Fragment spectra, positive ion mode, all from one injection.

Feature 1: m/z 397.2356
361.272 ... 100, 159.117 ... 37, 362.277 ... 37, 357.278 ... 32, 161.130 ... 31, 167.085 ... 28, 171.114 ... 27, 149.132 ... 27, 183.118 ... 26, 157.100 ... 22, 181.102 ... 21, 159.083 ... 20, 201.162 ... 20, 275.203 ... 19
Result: Tentative composition C23H34NaO4+. Retention 224 s.

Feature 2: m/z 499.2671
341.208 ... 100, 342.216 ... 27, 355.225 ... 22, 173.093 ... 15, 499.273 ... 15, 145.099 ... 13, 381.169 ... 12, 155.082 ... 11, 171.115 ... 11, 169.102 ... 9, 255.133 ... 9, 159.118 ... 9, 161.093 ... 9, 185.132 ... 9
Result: Tentative composition C27H40NaO7+. Retention 211 s.
Peaks: m/z 355.225 C23H31O3+ | m/z 341.208 C20H30NaO3+ | m/z 185.132 C14H17+ | m/z 173.093 C10H14NaO+ | m/z 161.093 C9H14NaO+
Ranked candidates for C27H40O7 [M+Na]+: CC=C(C)C(=O)OC1CC(C)=CC(OC(=O)C(C)=CC)C2(C)C(OC(C)=O)CC(O)(C(C)C)C12 20% | C=CC1OC2CC3OCC3(OC(C)=O)C3C(C)C4(C(C)(C)O)CC(O)C(C)=C4C(C)C(O1)C23C 8% | something else 72%

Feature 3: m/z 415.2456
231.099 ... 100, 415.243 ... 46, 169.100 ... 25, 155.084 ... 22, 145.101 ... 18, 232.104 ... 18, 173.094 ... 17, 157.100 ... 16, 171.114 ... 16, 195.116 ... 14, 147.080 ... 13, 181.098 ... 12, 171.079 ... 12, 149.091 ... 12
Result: Tentative composition C23H36NaO5+. Retention 200 s.
Peaks: m/z 415.243 C23H36NaO5+ precursor | m/z 231.099 C12H16NaO3+ | m/z 195.116 C15H15+ | m/z 173.094 C10H14NaO+ | m/z 169.100 C13H13+ | m/z 155.084 C12H11+ | m/z 147.080 C10H11O+

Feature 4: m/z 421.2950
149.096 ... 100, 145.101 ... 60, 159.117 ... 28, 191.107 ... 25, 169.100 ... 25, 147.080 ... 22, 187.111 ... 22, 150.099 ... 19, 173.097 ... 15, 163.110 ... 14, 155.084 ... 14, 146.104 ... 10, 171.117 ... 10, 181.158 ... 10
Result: Tentative composition C25H41O5+. Retention 244 s.
Peaks: m/z 187.111 C13H15O+ | m/z 181.158 C12H21O+ | m/z 171.117 C13H15+ | m/z 169.100 C13H13+ | m/z 159.117 C12H15+ | m/z 149.096 C10H13O+ | m/z 147.080 C10H11O+

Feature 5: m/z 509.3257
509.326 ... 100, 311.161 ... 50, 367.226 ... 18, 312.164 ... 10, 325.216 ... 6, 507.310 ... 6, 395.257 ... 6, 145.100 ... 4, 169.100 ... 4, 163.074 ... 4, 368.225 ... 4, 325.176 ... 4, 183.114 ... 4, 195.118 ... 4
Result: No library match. Formula: undetermined. Fragments with one fitting formula: 169.100 C13H13+. Retention 284 s.

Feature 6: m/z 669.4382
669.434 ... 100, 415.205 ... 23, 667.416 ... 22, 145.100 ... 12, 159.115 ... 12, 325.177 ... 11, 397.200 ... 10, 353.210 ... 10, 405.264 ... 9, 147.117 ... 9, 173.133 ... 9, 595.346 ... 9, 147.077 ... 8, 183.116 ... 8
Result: Tentative composition C40H61O8+. Retention 310 s.

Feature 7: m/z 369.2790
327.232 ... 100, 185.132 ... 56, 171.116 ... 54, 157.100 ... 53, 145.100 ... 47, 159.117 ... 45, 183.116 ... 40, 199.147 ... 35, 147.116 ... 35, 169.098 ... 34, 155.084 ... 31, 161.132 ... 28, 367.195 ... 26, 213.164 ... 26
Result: Tentative composition C25H37O2+. Retention 253 s.
Peaks: m/z 213.164 C16H21+ | m/z 199.147 C15H19+ | m/z 185.132 C14H17+ | m/z 183.116 C14H15+ | m/z 171.116 C13H15+ | m/z 161.132 C12H17+ | m/z 159.117 C12H15+ | m/z 155.084 C12H11+ | m/z 147.116 C11H15+

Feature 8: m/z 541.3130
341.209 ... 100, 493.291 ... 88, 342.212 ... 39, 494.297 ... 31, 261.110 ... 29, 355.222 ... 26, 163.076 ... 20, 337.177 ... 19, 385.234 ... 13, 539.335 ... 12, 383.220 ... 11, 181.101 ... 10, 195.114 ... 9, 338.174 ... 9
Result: Tentative composition C30H46NaO7+. Retention 267 s.
Peaks: m/z 493.291 C29H42NaO5+ | m/z 383.220 C24H31O4+ | m/z 355.222 C21H32NaO3+ | m/z 337.177 C20H26NaO3+ | m/z 261.110 C15H17O4+ | m/z 181.101 C14H13+

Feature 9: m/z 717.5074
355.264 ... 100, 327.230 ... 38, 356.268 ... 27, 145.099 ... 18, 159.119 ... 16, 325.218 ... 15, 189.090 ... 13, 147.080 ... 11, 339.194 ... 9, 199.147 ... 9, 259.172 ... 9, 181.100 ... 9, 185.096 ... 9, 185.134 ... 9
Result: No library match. Formula: undetermined. Retention 282 s.

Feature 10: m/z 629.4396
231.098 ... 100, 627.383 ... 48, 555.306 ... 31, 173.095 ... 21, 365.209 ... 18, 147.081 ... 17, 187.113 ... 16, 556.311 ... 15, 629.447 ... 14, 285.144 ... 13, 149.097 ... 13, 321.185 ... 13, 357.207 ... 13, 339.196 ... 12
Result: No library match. Formula: undetermined. Retention 274 s.

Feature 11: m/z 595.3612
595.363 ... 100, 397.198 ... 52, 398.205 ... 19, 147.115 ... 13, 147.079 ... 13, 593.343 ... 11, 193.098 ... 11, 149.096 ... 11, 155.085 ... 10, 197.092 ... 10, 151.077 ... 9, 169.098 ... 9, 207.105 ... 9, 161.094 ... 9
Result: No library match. Formula: undetermined. Fragments with one fitting formula: 155.085 C12H11+, 149.096 C10H13O+. Retention 274 s.

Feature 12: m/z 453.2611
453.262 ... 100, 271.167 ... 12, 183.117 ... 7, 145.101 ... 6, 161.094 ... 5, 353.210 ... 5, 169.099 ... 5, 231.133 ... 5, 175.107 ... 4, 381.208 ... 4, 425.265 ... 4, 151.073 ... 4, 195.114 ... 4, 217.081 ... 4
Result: Tentative composition C26H38NaO5+. Retention 221 s.
Peaks: m/z 453.262 C26H38NaO5+ precursor | m/z 425.265 C25H38NaO4+ | m/z 353.210 C23H29O3+ | m/z 271.167 C16H24NaO2+ | m/z 151.073 C7H12NaO2+

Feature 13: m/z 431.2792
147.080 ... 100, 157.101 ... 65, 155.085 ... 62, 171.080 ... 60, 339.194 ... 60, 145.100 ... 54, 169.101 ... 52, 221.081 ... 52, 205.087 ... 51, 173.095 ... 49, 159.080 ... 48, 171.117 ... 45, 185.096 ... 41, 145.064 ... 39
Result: Tentative composition C26H39O5+. Retention 232 s.
Peaks: m/z 185.096 C13H13O+ | m/z 173.095 C12H13O+ | m/z 171.117 C13H15+ | m/z 171.080 C12H11O+ | m/z 169.101 C13H13+ | m/z 159.080 C11H11O+ | m/z 155.085 C12H11+ | m/z 147.080 C10H11O+ | m/z 145.064 C10H9O+

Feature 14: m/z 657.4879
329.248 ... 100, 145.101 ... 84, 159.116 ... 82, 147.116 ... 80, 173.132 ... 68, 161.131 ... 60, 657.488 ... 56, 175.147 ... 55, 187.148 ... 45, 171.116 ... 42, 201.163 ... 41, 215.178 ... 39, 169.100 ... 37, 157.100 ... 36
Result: Tentative composition C44H65O4+. Retention 249 s.
Peaks: m/z 657.488 C44H65O4+ precursor | m/z 329.248 C22H33O2+ | m/z 215.178 C16H23+ | m/z 201.163 C15H21+ | m/z 187.148 C14H19+ | m/z 175.147 C13H19+ | m/z 173.132 C13H17+ | m/z 171.116 C13H15+ | m/z 169.100 C13H13+ | m/z 161.131 C12H17+ | m/z 159.116 C12H15+ | m/z 147.116 C11H15+

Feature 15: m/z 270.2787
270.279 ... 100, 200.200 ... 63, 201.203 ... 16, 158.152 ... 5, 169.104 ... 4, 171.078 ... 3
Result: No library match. Formula candidates: C17H36NO+ (score 0.48, explains 44%). Retention 242 s.

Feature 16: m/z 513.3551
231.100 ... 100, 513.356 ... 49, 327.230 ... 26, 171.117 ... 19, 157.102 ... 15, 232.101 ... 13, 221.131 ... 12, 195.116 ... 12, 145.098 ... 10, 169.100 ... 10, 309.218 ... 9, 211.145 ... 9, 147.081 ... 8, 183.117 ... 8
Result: Tentative composition C30H50NaO5+. Retention 300 s.
Peaks: m/z 513.356 C30H50NaO5+ precursor | m/z 327.230 C22H31O2+ | m/z 309.218 C20H30NaO+ | m/z 231.100 C14H15O3+ | m/z 221.131 C17H17+ | m/z 195.116 C15H15+ | m/z 171.117 C13H15+ | m/z 169.100 C13H13+

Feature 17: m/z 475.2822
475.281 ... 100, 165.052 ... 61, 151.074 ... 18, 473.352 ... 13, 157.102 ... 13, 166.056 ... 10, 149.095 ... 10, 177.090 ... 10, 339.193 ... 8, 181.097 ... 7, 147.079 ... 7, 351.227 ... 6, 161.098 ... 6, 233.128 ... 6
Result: Tentative composition C26H44KO5+. This ion alone may not settle the call. Retention 296 s.

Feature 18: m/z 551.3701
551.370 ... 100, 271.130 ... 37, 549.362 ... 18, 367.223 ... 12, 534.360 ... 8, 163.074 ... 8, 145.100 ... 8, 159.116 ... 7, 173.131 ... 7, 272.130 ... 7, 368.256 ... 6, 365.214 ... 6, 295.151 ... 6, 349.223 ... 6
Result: Tentative composition C33H52NaO5+. Retention 305 s.
Peaks: m/z 551.370 C33H52NaO5+ precursor | m/z 367.223 C22H32NaO3+ | m/z 295.151 C14H24NaO5+ | m/z 271.130 C15H20NaO3+ | m/z 163.074 C10H11O2+ | m/z 159.116 C12H15+

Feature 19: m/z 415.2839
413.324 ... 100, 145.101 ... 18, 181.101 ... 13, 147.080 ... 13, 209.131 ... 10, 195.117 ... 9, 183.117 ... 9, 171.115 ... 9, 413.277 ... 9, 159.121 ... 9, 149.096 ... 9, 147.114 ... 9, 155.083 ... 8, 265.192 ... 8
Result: Tentative composition C26H39O4+. Some main peaks are unassigned, so the spectrum may be mixed. Retention 255 s.

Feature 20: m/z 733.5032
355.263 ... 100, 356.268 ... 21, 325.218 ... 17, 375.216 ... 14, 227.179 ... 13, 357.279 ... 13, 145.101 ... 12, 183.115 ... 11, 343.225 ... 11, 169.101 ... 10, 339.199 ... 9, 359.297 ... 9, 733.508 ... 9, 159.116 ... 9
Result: Tentative composition C46H69O7+. Retention 308 s.
Peaks: m/z 733.508 C46H69O7+ precursor | m/z 375.216 C22H31O5+ | m/z 357.279 C24H37O2+ | m/z 355.263 C24H35O2+ | m/z 343.225 C22H31O3+ | m/z 227.179 C17H23+ | m/z 183.115 C14H15+ | m/z 169.101 C13H13+ | m/z 159.116 C12H15+

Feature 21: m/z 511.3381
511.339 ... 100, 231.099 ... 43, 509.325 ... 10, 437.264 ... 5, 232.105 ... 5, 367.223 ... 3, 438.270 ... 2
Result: Tentative composition C30H48NaO5+. This scan alone may not settle the call. Retention 277 s.
Peaks: m/z 511.339 C30H48NaO5+ precursor | m/z 437.264 C26H38NaO4+ | m/z 367.223 C22H32NaO3+ | m/z 232.105 C12H17NaO3+• | m/z 231.099 C12H16NaO3+

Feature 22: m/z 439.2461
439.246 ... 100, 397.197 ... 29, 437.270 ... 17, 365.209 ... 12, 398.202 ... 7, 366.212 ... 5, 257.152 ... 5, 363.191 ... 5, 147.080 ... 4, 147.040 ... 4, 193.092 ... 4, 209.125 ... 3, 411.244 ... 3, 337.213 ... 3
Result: Tentative composition C25H36NaO5+. Retention 197 s.
Peaks: m/z 439.246 C25H36NaO5+ precursor | m/z 397.197 C22H30NaO5+ | m/z 363.191 C22H28NaO3+ | m/z 257.152 C17H21O2+ | m/z 147.080 C10H11O+ | m/z 147.040 C7H8NaO2+

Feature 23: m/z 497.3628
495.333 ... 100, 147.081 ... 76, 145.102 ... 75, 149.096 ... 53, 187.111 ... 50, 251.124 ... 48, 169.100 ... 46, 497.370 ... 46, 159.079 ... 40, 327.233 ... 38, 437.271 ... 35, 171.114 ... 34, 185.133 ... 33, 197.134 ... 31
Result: Tentative composition C32H49O4+. Retention 286 s.

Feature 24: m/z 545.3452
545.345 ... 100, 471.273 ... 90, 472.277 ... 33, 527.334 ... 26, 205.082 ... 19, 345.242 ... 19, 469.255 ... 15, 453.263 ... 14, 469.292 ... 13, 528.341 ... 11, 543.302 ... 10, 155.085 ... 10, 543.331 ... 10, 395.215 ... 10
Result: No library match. Formula: undetermined. Losses from the precursor: H2O to 527.334. Fragments with one fitting formula: 155.085 C12H11+. Retention 204 s.

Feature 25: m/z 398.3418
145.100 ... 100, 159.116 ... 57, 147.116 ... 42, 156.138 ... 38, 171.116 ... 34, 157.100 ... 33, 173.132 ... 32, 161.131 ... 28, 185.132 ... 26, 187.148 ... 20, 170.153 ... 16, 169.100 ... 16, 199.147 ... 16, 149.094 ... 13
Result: [M+H]+ of C27H43NO; probably amylamine-C22:6, CCC=CCC=CCC=CCC=CCC=CCC=CCCC(=O)NCCCCC or a near isomer. Retention 302 s.
Peaks: m/z 199.147 C15H19+ | m/z 187.148 C14H19+ | m/z 185.132 C14H17+ | m/z 173.132 C13H17+ | m/z 171.116 C13H15+ | m/z 170.153 C10H20NO+ | m/z 169.100 C13H13+ | m/z 161.131 C12H17+ | m/z 159.116 C12H15+ | m/z 156.138 C9H18NO+ | m/z 147.116 C11H15+
Ranked candidates for C27H43NO [M+H]+: amylamine-C22:6, CCC=CCC=CCC=CCC=CCC=CCC=CCCC(=O)NCCCCC 10% | something else 90%

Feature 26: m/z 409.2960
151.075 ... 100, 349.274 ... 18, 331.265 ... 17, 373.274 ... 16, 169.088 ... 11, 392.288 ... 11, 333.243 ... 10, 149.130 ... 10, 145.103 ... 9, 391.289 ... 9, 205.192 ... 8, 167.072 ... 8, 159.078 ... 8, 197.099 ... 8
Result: Tentative composition C24H41O5+. Retention 213 s.
Peaks: m/z 373.274 C24H37O3+ | m/z 349.274 C22H37O3+ | m/z 333.243 C21H33O3+ | m/z 151.075 C9H11O2+

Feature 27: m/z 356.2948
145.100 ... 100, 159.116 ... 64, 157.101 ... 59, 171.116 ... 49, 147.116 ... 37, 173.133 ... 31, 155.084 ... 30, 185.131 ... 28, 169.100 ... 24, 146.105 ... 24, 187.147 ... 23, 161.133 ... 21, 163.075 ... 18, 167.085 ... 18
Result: Tentative composition C24H38NO+. Retention 253 s.
Peaks: m/z 187.147 C14H19+ | m/z 185.131 C14H17+ | m/z 171.116 C13H15+ | m/z 169.100 C13H13+ | m/z 167.085 C13H11+ | m/z 161.133 C12H17+ | m/z 159.116 C12H15+ | m/z 155.084 C12H11+ | m/z 147.116 C11H15+

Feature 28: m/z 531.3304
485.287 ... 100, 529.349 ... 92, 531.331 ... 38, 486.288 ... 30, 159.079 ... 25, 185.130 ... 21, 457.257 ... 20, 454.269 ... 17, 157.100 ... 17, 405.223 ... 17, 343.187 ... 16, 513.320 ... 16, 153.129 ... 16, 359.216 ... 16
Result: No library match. Formula: undetermined. Losses from the precursor: C2H6O to 485.287. Retention 230 s.

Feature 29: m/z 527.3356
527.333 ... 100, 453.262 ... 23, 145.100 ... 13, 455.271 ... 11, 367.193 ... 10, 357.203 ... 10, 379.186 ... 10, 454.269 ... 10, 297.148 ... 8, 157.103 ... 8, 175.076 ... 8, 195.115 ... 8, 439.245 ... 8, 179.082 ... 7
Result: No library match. Formula: undetermined. Retention 254 s.

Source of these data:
Mass spectrometer: maXis
This injection: run type: standard; material: synthetic acyl ester mixture with fatty acid C22:6; method: LC-MS/MS, maXis Q-ToF, positive mode
Title: Synthetic mixtures of acyl esters
